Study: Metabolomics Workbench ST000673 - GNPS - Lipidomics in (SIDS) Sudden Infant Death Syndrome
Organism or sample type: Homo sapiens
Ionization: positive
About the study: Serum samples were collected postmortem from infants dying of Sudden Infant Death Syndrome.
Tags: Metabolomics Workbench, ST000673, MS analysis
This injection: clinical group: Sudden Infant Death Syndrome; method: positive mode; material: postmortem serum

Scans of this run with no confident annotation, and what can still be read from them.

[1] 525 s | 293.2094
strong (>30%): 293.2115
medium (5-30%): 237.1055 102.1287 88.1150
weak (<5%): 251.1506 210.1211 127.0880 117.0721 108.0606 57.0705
By mass alone: 102.1287 C6H16N+, 57.0705 C4H9+.

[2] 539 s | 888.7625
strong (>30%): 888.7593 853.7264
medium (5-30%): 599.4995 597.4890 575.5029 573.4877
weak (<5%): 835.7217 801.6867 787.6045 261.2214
Likely formula C55H98O7 ([M+NH4]+, ion C55H102NO7+). Class: Glycerolipids. (p = 0.97).
Annotated peaks: m/z 573.4877 C37H65O4+ | m/z 575.5029 C37H67O4+ | m/z 599.4995 C39H67O4+ | m/z 853.7264 C55H97O6+ loss of H2O + NH3 | m/z 888.7593 C55H102NO7+ precursor

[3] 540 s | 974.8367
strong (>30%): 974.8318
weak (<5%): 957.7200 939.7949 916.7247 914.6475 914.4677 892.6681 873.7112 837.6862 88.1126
Best ion formula, uncertain: C60H112NO8+.

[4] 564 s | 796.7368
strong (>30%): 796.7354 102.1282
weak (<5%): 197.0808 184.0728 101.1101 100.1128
By mass alone: 102.1282 C6H16N+, 100.1128 C6H14N+.

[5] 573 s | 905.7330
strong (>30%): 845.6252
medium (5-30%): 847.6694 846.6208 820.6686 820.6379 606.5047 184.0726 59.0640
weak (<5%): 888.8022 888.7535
Best ion formula, uncertain: C57H97N2O6+. This ion alone may not settle the call.

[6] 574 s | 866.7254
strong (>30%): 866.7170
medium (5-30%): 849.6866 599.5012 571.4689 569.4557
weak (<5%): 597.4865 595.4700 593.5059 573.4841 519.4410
The ion is C55H96NO6+. Class: Glycerolipids. (p = 0.99).
Annotated peaks: m/z 519.4410 C33H59O4+ | m/z 569.4557 C37H61O4+ | m/z 571.4689 C37H63O4+ | m/z 573.4841 C37H65O4+ | m/z 593.5059 C36H67NO5+• | m/z 595.4700 C39H63O4+ | m/z 597.4865 C39H65O4+ | m/z 599.5012 C39H67O4+ | m/z 866.7170 C55H96NO6+ precursor

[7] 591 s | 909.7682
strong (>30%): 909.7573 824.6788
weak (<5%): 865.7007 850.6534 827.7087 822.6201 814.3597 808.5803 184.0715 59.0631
Best ion formula, uncertain: C57H101N2O6+. This ion alone may not settle the call. (p = 0.79).
Annotated peaks: m/z 824.6788 C52H90NO6+ loss of C5H11N | m/z 909.7573 C57H101N2O6+ precursor

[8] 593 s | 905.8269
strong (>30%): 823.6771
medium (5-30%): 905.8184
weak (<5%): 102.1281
Best ion formula, uncertain: C56H109N2O6+. This ion alone may not settle the call. Much of the strong signal is not assigned to this ion.
